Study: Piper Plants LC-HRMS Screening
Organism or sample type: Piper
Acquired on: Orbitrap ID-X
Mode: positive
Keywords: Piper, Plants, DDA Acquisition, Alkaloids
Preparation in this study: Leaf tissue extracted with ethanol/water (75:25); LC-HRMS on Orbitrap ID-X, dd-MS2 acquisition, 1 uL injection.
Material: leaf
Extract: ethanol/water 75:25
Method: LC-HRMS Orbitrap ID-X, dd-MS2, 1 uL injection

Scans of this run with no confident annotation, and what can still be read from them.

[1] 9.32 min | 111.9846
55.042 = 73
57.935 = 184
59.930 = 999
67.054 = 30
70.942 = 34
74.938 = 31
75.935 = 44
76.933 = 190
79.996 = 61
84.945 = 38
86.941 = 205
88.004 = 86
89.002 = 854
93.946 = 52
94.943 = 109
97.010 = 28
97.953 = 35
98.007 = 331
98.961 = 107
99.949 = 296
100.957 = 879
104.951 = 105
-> Likely inorganic or metal-containing ion.

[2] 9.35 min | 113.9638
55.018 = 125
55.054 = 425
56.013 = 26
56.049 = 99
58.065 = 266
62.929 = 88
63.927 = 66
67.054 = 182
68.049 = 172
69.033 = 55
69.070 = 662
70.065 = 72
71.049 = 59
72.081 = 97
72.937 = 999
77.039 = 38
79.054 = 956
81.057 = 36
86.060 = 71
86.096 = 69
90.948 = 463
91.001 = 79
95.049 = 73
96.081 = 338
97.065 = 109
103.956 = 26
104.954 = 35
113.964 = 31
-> Not annotated.

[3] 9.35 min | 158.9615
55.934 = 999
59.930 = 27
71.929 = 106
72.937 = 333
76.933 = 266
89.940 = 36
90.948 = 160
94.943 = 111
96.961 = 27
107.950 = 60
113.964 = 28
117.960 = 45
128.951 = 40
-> Likely inorganic or metal-containing ion.

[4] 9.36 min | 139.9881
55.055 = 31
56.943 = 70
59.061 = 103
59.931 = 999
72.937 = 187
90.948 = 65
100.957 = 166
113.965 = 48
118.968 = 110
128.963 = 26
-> Likely inorganic or metal-containing ion.

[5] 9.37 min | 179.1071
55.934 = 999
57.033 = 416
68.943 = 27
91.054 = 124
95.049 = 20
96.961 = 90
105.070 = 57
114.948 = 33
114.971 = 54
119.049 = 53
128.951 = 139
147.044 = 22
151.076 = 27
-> Composition C11H15O2+; not identified further. A better scan would help confirm this. Much of the strong signal is not assigned to this ion.

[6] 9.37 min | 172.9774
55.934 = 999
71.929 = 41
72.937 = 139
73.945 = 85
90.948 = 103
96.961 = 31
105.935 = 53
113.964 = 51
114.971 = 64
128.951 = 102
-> Likely inorganic or metal-containing ion.

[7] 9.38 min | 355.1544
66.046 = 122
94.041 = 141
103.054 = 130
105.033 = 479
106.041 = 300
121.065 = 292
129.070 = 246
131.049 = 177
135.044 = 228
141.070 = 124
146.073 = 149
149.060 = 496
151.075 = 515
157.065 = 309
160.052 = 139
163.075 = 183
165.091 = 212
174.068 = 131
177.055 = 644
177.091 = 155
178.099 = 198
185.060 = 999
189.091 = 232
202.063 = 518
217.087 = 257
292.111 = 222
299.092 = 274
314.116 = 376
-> Likely formula C21H22O5 ([M+H]+, ion C21H23O5+).
Fragment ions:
94.041 C6H6O+•
103.054 C8H7+
105.033 C7H5O+
106.041 C7H6O+•
121.065 C8H9O+
129.070 C10H9+
131.049 C9H7O+
135.044 C8H7O2+
141.070 C11H9+
146.073 C10H10O+•
149.060 C9H9O2+
151.075 C9H11O2+
157.065 C11H9O+
160.052 C10H8O2+•
163.075 C10H11O2+
165.091 C10H13O2+
177.055 C10H9O3+
177.091 C11H13O2+
178.099 C11H14O2+•
185.060 C12H9O2+
189.091 C12H13O2+
202.063 C12H10O3+•
217.087 C13H13O3+
314.116 C18H18O5+•

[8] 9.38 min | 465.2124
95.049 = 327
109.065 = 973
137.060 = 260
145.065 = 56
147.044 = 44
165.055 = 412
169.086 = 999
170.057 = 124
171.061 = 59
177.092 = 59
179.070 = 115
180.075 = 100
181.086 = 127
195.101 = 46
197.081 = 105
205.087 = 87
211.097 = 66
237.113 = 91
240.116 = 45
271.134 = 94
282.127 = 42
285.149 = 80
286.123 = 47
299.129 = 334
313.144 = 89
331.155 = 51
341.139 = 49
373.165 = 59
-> Likely formula C24H32O9 ([M+H]+, ion C24H33O9+).
Fragment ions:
95.049 C6H7O+
109.065 C7H9O+
137.060 C8H9O2+
145.065 C10H9O+
147.044 C9H7O2+
165.055 C9H9O3+
169.086 C9H13O3+
170.057 C8H10O4+•
177.092 C11H13O2+
179.070 C10H11O3+
181.086 C10H13O3+
195.101 C11H15O3+
197.081 C10H13O4+
211.097 C11H15O4+
237.113 C13H17O4+
373.165 C21H25O6+ (C3H8O3 lost)
